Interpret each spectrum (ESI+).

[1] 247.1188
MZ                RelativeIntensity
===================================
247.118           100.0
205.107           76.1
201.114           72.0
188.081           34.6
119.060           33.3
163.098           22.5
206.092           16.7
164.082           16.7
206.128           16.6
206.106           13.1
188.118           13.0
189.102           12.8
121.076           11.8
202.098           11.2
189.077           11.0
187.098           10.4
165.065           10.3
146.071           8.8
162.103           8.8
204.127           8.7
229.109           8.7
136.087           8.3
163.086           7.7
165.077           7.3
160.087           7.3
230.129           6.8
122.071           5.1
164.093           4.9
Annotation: No confident formula. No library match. RT 5.7 min.

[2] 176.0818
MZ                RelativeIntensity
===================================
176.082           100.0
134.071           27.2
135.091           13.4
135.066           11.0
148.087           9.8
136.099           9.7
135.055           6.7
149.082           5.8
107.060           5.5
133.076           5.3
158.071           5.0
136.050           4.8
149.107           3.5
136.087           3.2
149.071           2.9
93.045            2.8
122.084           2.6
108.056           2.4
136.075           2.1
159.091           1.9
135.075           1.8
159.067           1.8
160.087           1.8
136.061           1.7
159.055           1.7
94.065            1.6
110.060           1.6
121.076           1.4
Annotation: No confident formula. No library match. RT 5.7 min.

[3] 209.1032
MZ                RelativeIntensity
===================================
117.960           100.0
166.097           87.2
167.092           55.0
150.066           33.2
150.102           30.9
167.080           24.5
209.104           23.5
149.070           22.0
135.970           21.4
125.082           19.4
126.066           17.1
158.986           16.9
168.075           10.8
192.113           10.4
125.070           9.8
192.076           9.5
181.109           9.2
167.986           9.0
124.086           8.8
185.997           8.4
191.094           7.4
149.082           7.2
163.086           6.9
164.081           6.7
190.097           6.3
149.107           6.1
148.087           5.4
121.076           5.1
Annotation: No confident formula. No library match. RT 5.7 min.

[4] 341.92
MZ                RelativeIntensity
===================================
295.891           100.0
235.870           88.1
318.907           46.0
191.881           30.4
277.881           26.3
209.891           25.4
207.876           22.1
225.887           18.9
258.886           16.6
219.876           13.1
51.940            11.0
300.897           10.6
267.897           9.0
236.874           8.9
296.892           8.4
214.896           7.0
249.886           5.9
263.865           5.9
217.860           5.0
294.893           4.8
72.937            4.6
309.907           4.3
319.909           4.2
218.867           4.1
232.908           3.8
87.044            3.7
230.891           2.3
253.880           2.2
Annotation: Likely inorganic or metal-containing ion. RT 5.8 min.

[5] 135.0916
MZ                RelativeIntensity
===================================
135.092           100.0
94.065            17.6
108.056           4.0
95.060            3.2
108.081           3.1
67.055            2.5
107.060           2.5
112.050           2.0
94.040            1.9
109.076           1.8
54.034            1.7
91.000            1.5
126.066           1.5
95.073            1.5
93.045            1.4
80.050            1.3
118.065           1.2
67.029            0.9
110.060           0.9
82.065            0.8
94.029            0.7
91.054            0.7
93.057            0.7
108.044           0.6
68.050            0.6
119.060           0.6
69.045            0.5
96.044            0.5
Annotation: No confident formula. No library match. RT 5.8 min.

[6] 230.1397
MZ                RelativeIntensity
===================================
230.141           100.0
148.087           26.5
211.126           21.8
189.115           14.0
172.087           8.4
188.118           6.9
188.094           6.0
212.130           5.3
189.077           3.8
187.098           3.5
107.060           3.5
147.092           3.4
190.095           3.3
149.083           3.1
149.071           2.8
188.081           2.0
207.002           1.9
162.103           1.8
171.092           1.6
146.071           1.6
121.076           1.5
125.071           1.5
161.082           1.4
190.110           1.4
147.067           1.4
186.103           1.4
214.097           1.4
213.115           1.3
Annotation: No confident formula. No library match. RT 5.8 min.

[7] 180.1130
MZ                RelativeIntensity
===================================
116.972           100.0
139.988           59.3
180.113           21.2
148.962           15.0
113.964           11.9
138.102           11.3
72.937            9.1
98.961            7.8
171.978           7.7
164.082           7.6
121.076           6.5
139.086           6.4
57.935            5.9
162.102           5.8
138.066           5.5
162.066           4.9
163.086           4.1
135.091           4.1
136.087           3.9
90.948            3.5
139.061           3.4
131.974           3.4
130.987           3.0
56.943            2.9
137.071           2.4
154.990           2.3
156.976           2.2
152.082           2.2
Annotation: No confident formula. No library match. RT 5.8 min.

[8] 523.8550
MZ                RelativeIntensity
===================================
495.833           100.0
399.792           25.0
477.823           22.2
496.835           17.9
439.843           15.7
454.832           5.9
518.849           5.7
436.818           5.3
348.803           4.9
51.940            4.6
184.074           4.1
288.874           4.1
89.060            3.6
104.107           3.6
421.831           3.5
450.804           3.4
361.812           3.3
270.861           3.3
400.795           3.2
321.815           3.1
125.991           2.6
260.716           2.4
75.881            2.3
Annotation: Likely inorganic or metal-containing ion. RT 5.8 min.

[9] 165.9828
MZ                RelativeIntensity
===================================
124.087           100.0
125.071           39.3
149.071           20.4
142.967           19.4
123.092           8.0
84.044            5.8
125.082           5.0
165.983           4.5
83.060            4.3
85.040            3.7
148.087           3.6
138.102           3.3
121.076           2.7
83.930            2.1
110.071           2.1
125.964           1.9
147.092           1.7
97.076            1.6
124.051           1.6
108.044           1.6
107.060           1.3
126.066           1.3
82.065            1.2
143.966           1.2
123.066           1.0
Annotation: No confident formula. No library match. RT 5.8 min.

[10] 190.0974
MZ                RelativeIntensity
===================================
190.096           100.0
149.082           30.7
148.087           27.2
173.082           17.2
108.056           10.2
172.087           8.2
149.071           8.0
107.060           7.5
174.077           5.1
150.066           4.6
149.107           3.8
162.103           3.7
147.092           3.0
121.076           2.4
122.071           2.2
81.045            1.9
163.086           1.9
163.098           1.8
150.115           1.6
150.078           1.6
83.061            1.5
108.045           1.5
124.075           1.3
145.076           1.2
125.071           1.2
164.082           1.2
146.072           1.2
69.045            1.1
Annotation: No confident formula. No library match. RT 5.8 min.

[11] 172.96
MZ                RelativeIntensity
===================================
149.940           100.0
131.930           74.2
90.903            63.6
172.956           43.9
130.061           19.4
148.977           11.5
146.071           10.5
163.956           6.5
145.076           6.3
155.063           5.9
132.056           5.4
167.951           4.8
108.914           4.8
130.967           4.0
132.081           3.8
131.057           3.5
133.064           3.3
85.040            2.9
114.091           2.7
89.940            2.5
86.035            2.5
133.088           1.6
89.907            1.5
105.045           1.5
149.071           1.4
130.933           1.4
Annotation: Likely inorganic or metal-containing ion. RT 5.8 min.

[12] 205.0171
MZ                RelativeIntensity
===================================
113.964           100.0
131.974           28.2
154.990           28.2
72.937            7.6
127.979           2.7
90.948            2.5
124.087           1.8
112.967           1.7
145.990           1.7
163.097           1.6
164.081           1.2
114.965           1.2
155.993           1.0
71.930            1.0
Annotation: Likely inorganic or metal-containing ion. RT 5.8 min.

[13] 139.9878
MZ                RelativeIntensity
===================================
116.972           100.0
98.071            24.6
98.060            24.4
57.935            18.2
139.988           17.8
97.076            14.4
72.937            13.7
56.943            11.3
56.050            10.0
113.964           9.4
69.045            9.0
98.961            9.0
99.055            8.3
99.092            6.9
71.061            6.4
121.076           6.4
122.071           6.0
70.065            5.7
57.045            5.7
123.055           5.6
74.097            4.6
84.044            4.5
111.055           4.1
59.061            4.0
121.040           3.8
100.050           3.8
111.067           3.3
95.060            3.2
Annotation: No confident formula. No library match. RT 5.8 min.

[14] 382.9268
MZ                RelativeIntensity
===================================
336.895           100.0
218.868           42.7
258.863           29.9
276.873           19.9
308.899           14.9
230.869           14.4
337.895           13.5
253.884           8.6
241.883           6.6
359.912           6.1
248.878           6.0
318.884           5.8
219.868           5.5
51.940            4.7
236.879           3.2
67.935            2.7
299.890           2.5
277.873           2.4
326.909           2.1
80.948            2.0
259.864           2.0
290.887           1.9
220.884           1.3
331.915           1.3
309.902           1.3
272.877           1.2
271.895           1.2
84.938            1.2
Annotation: Likely inorganic or metal-containing ion. RT 5.8 min.

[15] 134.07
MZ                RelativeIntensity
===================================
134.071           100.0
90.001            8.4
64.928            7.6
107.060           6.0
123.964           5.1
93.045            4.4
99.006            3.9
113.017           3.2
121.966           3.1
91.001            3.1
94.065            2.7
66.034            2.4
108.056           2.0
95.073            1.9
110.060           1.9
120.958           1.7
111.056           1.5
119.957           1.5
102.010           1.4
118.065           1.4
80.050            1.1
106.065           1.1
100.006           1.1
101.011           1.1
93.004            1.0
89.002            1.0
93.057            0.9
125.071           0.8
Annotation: No confident formula. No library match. RT 5.8 min.

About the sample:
Mass spectrometer: Q Exactive
Run type: blank
Method: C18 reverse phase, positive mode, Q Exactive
Data set: ONR Primary - plasma
Tags: sleep, GNPS, plasma, metabolomics
Repository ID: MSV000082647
